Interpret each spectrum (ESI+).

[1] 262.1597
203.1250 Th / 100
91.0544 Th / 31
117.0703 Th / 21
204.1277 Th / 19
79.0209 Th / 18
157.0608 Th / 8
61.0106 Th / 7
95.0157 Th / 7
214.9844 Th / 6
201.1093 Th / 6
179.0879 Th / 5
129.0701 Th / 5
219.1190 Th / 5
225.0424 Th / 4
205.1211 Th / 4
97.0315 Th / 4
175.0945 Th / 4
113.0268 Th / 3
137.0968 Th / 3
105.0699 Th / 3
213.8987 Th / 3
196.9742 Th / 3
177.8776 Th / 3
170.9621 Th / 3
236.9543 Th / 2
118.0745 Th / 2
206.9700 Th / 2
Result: Low-mass fragments fit 117.0703 C9H9+, 91.0544 C7H7+. Retention time: 7.0 min.

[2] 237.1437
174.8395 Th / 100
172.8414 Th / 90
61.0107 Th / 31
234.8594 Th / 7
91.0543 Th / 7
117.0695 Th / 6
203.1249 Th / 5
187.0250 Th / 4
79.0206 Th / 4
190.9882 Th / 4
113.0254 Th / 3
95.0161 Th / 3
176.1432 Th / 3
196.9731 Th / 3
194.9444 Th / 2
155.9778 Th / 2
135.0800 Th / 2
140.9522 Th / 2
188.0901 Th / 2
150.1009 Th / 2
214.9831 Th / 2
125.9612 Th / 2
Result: Low-mass fragments fit 91.0543 C7H7+. Retention time: 7.0 min.

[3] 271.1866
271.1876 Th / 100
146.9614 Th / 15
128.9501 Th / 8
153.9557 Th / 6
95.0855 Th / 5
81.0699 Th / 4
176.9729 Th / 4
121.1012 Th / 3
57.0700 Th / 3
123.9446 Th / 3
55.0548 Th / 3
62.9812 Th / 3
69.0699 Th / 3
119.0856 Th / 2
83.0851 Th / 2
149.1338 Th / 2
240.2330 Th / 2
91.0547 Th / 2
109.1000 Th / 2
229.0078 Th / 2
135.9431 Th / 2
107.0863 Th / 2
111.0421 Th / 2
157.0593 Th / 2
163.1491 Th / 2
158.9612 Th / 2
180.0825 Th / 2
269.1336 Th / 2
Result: Low-mass fragments fit 163.1491 C12H19+, 69.0699 C5H9+, 57.0700 C4H9+, 55.0548 C4H7+. Retention time: 7.1 min.

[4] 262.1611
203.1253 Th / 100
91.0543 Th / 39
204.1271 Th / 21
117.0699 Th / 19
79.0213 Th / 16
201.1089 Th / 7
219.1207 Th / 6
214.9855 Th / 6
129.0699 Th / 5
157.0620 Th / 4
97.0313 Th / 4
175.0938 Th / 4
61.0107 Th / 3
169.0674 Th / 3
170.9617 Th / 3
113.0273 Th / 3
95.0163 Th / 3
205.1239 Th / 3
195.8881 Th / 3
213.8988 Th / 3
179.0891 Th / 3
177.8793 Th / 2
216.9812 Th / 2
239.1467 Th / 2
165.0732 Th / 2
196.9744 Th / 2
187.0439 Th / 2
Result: Low-mass fragments fit 117.0699 C9H9+, 91.0543 C7H7+. Retention time: 7.1 min.

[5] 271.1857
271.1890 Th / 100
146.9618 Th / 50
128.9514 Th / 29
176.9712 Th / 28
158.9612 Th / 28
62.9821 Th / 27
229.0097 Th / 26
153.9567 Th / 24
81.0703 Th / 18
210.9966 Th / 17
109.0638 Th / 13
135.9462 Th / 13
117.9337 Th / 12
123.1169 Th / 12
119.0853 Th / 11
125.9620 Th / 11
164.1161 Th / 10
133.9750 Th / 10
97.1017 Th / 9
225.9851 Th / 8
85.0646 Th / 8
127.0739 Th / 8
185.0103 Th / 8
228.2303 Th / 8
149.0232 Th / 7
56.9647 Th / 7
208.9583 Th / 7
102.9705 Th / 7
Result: Low-mass fragments fit 123.1169 C9H15+, 97.1017 C7H13+, 81.0703 C6H9+. Retention time: 7.2 min.

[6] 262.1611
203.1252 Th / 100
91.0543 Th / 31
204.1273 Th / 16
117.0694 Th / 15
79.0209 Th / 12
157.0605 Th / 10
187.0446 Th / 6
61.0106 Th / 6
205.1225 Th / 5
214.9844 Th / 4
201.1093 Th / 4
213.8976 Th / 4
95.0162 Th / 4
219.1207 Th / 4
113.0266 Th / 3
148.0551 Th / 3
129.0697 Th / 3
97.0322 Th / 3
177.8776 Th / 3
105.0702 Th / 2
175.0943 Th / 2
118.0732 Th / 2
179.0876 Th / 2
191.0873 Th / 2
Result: Low-mass fragments fit 117.0694 C9H9+, 91.0543 C7H7+. Retention time: 7.3 min.

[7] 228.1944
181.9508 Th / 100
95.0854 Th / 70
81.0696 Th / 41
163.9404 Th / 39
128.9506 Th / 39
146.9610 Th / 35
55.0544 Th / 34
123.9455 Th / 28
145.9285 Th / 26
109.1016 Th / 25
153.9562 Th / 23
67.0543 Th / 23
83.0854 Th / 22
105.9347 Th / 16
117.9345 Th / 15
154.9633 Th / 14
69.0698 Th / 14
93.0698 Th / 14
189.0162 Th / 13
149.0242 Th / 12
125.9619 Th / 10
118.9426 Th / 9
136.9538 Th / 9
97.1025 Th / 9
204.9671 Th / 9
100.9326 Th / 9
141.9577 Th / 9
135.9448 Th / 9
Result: Likely formula C13H22O2 ([M+NH4]+, ion C13H26NO2+). Much of the strong signal is not assigned to this ion. Retention time: 7.3 min.

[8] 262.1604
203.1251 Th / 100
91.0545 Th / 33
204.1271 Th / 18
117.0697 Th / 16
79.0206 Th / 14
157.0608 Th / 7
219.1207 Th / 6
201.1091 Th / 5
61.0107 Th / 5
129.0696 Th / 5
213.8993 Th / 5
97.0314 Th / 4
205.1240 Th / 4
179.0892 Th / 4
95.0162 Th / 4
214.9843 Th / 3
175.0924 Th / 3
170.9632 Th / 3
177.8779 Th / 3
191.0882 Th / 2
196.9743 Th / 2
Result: Low-mass fragments fit 117.0697 C9H9+, 91.0545 C7H7+. Retention time: 7.4 min.

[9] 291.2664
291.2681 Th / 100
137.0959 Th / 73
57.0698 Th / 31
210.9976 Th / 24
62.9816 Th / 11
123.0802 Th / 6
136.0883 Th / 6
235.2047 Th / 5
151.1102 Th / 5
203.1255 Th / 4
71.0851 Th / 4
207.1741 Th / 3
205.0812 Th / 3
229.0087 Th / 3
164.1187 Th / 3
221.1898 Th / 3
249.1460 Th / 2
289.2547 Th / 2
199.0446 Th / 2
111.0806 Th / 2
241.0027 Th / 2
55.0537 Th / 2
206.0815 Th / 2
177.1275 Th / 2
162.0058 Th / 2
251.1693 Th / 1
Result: Tentative composition C20H35O+. A better scan would help confirm this. Confidence 0.77. Retention time: 7.5 min.
Peaks:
  291.2681 C20H35O+ (precursor)
  235.2047 C16H27O+
  207.1741 C14H23O+
  137.0959 C9H13O+
  123.0802 C8H11O+
  71.0851 C5H11+
  57.0698 C4H9+

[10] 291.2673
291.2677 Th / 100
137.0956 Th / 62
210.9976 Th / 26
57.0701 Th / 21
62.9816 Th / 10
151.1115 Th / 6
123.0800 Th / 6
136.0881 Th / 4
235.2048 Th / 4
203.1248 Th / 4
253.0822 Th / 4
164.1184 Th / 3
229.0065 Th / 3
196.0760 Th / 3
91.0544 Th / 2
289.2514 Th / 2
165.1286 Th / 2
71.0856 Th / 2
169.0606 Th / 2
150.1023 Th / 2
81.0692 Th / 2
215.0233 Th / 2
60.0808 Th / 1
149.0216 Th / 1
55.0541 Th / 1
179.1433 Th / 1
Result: Tentative composition C20H35O+. A better scan would help confirm this. Confidence 0.58. Retention time: 7.6 min.
Peaks:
  291.2677 C20H35O+ (precursor)
  235.2048 C16H27O+
  151.1115 C10H15O+
  137.0956 C9H13O+
  123.0800 C8H11O+
  57.0701 C4H9+

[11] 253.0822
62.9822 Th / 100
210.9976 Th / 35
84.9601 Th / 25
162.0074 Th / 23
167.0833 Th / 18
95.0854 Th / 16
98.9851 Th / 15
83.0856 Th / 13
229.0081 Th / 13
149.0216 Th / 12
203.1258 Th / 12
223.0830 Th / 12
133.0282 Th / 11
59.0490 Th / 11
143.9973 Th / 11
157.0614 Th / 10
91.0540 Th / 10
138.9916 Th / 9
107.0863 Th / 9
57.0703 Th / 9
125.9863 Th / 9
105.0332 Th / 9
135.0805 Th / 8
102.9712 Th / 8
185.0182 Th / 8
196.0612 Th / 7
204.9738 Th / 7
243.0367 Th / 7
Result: Ion formula C14H14NaO3+; adduct and structure open. This ion alone may not settle the call. Much of the strong signal is not assigned to this ion. Retention time: 7.7 min.

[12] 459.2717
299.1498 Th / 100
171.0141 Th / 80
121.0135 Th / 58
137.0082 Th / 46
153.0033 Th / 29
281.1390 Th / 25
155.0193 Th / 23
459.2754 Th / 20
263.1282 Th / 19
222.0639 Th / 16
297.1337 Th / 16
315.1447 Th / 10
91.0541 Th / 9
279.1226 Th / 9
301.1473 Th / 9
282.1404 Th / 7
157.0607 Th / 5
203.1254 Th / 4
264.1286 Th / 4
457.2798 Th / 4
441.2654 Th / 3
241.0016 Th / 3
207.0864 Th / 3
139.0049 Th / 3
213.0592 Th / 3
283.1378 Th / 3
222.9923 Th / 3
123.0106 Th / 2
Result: Low-mass fragments fit 157.0607 C6H9N2O3+, 91.0541 C7H7+. Retention time: 7.7 min.

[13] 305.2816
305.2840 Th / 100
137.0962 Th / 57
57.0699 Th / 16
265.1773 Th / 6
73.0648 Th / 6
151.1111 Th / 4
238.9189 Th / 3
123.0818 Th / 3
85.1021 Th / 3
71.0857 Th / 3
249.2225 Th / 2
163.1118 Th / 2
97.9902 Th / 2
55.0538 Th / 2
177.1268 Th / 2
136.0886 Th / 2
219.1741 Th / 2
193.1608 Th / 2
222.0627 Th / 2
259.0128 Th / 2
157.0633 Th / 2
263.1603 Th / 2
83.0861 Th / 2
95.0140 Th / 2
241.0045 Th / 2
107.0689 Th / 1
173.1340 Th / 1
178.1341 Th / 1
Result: Likely formula C21H36O ([M+H]+, ion C21H37O+). Confidence 0.76. Retention time: 7.8 min.
Peaks:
  305.2840 C21H37O+ (precursor)
  249.2225 C17H29O+
  163.1118 C11H15O+
  151.1111 C10H15O+
  137.0962 C9H13O+
  85.1021 C6H13+
  73.0648 C4H9O+
  71.0857 C5H11+
  57.0699 C4H9+

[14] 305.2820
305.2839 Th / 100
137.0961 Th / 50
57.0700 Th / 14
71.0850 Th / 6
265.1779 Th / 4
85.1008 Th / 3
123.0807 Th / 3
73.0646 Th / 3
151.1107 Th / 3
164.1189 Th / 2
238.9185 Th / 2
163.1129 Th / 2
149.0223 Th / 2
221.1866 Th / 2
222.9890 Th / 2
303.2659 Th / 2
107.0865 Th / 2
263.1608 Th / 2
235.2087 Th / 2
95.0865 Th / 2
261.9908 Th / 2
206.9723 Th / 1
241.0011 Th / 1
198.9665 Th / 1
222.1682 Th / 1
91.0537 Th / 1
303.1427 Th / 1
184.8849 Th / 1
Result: Likely formula C21H36O ([M+H]+, ion C21H37O+). Confidence 0.75. Retention time: 7.8 min.
Peaks:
  305.2839 C21H37O+ (precursor)
  137.0961 C9H13O+
  123.0807 C8H11O+
  85.1008 C6H13+
  73.0646 C4H9O+
  71.0850 C5H11+
  57.0700 C4H9+

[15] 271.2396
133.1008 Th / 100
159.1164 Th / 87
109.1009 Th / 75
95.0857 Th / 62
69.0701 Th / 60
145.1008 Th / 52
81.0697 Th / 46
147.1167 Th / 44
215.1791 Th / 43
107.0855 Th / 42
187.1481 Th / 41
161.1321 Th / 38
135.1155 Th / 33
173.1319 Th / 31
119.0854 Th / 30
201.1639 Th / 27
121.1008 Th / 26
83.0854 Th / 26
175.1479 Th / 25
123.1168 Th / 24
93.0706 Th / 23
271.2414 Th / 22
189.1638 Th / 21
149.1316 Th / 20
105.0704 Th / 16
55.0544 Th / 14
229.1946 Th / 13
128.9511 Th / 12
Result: Ion formula C20H31+; adduct and structure open. A better scan would help confirm this. Confidence 0.97. Retention time: 8.2 min.
Peaks:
  271.2414 C20H31+ (precursor)
  229.1946 C17H25+
  215.1791 C16H23+
  201.1639 C15H21+
  189.1638 C14H21+
  187.1481 C14H19+
  175.1479 C13H19+
  173.1319 C13H17+
  161.1321 C12H17+
  159.1164 C12H15+
  149.1316 C11H17+
  147.1167 C11H15+
  145.1008 C11H13+
  133.1008 C10H13+
  123.1168 C9H15+
  121.1008 C9H13+
  119.0854 C9H11+
  109.1009 C8H13+
  107.0855 C8H11+
  105.0704 C8H9+
  95.0857 C7H11+
  93.0706 C7H9+
  83.0854 C6H11+
  81.0697 C6H9+
  69.0701 C5H9+
  55.0544 C4H7+

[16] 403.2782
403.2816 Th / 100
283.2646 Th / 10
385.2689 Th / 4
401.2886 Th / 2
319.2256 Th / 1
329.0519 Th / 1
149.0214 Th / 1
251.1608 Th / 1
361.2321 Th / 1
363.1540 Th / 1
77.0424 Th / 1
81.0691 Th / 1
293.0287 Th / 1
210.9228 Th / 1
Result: Precursor loses H2O to 385.2689. Candidate ion formulas, none certain: C20H39N2O6+ 0.86. Top candidate: [M+H]+ of C20H38N2O6. Under C20H39N2O6+: peaks explained: 385.2689 C20H37N2O5+, 361.2321 C17H33N2O6+, 283.2646 C18H35O2+, 251.1608 C10H23N2O5+, 81.0691 C6H9+. Retention time: 8.3 min.

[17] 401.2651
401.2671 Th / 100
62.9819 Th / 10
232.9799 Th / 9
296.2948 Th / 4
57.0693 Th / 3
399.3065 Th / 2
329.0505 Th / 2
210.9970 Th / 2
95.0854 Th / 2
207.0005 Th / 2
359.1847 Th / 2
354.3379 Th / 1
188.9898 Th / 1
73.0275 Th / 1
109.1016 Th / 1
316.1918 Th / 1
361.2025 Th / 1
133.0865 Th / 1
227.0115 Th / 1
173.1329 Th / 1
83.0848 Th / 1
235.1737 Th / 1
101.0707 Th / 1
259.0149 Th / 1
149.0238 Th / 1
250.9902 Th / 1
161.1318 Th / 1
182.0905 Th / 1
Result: Low-mass fragments fit 173.1329 C13H17+, 161.1318 C12H17+, 133.0865 C6H13O3+, 109.1016 C8H13+, 101.0707 C4H9N2O+, 95.0854 C7H11+, 83.0848 C6H11+, 73.0275 C3H5O2+, 57.0693 C4H9+. Retention time: 8.7 min.

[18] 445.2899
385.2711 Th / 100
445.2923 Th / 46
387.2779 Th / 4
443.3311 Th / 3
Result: Tentative composition C25H42NaO5+. Confidence 0.85. Retention time: 9.0 min.
Peaks:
  445.2923 C25H42NaO5+ (precursor)
  385.2711 C23H38NaO3+

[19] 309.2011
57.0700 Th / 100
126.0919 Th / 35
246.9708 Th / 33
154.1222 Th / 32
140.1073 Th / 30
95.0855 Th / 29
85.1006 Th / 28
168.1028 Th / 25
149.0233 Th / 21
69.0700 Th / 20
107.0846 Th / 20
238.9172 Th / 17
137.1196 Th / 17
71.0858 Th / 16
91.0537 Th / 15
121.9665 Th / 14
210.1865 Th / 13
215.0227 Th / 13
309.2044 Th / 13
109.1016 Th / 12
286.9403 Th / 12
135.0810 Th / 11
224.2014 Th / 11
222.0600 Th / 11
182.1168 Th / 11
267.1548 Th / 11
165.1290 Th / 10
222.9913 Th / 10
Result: Tentative composition C16H30NaO4+. This spectrum alone may not be enough to confirm it. Retention time: 9.3 min.

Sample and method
Sample origin: Taonia atomaria
Acquired on: LCMS-qTOF
Preparation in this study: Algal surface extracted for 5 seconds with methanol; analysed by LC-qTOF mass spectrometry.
Extract: methanol, 5 s surface rinse
Material: algal surface extract
Study: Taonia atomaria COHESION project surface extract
